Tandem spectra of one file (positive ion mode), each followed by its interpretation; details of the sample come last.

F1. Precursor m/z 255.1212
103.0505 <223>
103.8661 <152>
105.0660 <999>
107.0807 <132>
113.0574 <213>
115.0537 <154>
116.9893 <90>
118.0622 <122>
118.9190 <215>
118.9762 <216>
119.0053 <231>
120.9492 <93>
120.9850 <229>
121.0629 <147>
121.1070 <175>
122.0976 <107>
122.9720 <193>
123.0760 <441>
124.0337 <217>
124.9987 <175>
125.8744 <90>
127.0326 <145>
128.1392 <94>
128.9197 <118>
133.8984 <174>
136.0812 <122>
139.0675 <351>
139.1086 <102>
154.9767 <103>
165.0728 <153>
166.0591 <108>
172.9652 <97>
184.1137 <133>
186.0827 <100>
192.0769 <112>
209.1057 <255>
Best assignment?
Fragments with one fitting formula: 115.0537 C9H7+, 107.0807 C3H11N2O2+. Retention time: 224 s.

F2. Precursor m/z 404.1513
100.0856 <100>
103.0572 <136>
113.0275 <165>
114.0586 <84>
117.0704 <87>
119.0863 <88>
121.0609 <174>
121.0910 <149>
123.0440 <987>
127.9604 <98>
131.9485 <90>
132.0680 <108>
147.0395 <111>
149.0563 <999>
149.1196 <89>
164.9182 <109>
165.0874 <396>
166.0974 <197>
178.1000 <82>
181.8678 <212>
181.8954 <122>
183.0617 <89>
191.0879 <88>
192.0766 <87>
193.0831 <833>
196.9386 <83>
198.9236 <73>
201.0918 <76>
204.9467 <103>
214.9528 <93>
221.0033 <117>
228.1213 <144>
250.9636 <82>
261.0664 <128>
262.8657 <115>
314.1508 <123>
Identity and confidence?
Fragments with one fitting formula: 123.0440 C7H7O2+, 117.0704 C9H9+. Retention time: 157 s.

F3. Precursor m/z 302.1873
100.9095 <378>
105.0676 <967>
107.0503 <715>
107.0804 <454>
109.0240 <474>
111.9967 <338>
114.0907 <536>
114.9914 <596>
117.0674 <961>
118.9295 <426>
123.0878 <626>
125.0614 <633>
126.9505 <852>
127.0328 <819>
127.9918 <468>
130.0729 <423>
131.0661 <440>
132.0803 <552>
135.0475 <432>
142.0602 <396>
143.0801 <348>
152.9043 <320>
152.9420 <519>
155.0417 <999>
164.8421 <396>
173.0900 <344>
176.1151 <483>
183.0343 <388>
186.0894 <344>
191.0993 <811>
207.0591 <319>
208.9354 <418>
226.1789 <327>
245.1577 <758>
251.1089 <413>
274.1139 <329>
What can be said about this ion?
Fragments with one fitting formula: 142.0602 C5H8N3O2+, 132.0803 C9H10N+, 107.0804 C3H11N2O2+. Retention time: 185 s.

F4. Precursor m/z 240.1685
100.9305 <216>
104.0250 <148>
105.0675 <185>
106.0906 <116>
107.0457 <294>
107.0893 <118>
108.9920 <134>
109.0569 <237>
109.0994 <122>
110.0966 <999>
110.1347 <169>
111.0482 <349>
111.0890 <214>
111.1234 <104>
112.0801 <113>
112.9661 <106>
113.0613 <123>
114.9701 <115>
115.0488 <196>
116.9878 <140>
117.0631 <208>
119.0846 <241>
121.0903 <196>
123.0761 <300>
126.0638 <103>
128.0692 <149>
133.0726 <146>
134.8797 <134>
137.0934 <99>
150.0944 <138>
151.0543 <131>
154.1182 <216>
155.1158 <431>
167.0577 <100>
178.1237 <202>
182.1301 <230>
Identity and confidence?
Fragments with one fitting formula: 119.0846 C9H11+. Retention time: 209 s.

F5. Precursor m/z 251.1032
104.0490 <116> <C7H6N+ loss of C5H9NO4>
105.0547 <23>
117.0556 <29>
118.0641 <288> <C8H8N+ loss of C4H7NO4>
119.0821 <24>
120.0442 <283> <C7H6NO+ loss of C5H9NO3>
121.0464 <43>
128.0474 <147>
132.0423 <314>
133.0462 <32>
146.0593 <999> <C9H8NO+ loss of C3H7NO3>
147.0640 <93>
Identity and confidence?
Likely formula C12H14N2O4 ([M+H]+, ion C12H15N2O4+). Retention time: 228 s.

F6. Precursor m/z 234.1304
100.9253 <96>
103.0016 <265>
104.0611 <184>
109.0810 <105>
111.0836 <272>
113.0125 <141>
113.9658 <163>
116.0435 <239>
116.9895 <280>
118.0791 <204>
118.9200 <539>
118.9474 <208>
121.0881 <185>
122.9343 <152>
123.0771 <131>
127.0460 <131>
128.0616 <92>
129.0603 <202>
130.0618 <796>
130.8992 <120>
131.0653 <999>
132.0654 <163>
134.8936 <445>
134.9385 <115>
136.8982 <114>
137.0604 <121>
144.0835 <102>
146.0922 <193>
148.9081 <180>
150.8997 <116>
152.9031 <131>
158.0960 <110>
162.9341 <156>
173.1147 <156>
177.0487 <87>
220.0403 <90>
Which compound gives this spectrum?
Fragments with one fitting formula: 158.0960 C11H12N+. Retention time: 249 s.

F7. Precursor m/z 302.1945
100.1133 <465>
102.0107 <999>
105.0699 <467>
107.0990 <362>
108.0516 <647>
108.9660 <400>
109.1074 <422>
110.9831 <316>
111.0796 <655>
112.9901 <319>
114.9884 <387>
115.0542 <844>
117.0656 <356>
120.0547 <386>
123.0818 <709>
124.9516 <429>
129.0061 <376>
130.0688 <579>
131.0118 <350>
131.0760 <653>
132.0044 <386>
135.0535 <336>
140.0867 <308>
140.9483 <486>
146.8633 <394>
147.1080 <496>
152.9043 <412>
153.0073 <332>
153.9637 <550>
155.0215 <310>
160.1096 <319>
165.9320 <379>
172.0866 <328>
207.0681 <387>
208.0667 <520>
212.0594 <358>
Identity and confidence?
Fragments with one fitting formula: 120.0547 C6H6N3+, 115.0542 C9H7+, 105.0699 C8H9+. Retention time: 198 s.

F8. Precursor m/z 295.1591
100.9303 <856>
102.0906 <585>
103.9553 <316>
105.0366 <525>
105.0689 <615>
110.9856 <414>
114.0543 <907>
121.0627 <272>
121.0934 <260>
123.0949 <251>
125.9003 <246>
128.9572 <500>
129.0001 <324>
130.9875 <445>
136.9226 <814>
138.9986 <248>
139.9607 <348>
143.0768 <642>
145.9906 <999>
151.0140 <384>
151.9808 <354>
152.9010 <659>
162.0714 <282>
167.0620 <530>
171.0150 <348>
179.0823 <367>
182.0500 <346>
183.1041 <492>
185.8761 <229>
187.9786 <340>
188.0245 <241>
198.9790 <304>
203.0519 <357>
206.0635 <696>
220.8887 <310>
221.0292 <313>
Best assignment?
Fragments with one fitting formula: 114.0543 C5H8NO2+. Retention time: 236 s.

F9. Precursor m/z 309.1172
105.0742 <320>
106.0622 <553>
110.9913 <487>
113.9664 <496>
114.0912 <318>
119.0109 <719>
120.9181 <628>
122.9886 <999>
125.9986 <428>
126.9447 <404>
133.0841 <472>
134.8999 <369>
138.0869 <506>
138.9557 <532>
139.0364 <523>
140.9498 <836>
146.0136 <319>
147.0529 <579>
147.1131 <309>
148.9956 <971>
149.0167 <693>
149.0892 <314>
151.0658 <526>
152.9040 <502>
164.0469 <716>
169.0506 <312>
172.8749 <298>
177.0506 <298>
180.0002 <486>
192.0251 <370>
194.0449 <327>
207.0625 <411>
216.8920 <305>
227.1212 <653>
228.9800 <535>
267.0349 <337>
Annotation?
Mass differences fit C6H8O6 to 133.0841. Fragments with one fitting formula: 114.0912 C6H12NO+. Retention time: 219 s.

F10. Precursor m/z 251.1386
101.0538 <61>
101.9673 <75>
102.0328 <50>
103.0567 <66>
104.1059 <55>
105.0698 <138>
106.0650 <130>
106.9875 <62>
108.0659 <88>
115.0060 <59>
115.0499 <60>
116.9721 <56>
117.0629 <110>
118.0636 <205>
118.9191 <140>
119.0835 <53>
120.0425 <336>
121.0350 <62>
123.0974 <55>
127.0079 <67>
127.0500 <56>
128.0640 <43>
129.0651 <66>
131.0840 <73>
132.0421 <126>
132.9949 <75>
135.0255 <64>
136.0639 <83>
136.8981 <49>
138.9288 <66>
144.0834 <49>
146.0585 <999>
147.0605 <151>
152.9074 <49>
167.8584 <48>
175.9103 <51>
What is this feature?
Ion formula probably C13H19N2O3+. Retention time: 194 s.

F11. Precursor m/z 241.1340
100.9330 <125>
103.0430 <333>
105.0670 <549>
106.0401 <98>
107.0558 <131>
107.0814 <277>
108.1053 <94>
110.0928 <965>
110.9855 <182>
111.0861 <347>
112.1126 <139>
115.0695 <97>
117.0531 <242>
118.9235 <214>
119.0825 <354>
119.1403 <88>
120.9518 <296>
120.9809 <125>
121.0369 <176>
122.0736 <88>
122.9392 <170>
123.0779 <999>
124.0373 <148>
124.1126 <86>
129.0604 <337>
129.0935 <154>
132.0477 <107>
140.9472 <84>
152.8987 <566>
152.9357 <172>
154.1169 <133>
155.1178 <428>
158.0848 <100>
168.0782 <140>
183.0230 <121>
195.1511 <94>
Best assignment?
Fragments with one fitting formula: 107.0814 C3H11N2O2+. Retention time: 221 s.

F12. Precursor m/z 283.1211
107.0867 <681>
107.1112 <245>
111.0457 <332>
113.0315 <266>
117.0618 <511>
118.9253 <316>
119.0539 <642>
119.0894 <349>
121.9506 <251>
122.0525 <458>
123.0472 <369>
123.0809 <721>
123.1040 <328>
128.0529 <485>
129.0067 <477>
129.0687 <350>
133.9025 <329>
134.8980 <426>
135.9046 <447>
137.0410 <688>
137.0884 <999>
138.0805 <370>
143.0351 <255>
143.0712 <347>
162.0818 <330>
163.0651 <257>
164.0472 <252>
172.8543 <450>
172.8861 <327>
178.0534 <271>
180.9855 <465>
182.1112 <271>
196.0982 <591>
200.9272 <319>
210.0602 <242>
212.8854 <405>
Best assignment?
Fragments with one fitting formula: 129.0687 C10H9+. Retention time: 184 s.

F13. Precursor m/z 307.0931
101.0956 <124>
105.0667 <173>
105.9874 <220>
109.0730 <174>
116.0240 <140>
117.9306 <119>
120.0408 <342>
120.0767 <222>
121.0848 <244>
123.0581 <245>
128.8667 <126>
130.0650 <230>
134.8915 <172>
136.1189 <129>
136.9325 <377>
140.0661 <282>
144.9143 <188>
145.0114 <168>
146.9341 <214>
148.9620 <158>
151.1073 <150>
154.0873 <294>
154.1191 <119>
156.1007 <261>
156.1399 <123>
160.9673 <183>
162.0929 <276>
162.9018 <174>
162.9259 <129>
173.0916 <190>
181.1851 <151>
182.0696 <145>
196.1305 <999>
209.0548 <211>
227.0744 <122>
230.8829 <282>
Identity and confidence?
Fragments with one fitting formula: 151.1073 C5H15N2O3+, 130.0650 C9H8N+, 121.0848 C5H13O3+. Retention time: 246 s.

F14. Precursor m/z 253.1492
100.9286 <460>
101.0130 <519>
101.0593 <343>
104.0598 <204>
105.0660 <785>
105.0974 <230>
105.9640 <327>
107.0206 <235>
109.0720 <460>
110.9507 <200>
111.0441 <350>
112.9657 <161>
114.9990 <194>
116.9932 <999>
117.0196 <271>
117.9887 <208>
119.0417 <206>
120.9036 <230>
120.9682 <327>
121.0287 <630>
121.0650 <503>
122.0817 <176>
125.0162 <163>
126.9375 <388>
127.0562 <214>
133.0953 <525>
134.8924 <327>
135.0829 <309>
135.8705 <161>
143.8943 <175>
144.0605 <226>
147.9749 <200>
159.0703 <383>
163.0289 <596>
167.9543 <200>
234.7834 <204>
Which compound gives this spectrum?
Unknown. Retention time: 242 s.

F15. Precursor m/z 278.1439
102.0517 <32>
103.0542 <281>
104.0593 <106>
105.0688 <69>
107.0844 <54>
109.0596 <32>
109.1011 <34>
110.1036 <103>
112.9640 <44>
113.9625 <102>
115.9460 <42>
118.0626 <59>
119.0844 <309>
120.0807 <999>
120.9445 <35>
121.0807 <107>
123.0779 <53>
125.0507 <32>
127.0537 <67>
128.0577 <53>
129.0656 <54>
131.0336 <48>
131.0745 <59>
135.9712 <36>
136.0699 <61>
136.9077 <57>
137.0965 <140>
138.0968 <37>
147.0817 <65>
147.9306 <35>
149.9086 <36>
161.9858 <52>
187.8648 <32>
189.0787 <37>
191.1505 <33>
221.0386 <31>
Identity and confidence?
Fragments with one fitting formula: 129.0656 C5H9N2O2+. Retention time: 181 s.

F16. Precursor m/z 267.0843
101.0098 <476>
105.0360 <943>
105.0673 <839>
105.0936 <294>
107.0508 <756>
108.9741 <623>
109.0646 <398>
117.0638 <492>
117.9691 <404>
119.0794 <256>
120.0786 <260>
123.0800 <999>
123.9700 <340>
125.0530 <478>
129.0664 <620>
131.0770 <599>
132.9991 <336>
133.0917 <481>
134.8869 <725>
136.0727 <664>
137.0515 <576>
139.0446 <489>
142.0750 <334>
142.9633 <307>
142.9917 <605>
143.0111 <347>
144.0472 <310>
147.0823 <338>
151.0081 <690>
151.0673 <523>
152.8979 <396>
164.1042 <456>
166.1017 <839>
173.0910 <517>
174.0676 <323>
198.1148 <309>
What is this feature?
Fragments with one fitting formula: 173.0910 C7H13N2O3+, 109.0646 C7H9O+. Retention time: 172 s.

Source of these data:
Listed for the study as a whole: rat, mouse
MS platform: 6530 QTOF/MS
Preparation in this study: Plasma samples from orally dosed animals analysed by LC-MS/MS on an Agilent 6530 QTOF.
Material: plasma
Dataset: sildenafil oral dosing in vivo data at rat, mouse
Keywords: sildenafil, in vivo, oral dosing, rat, mouse
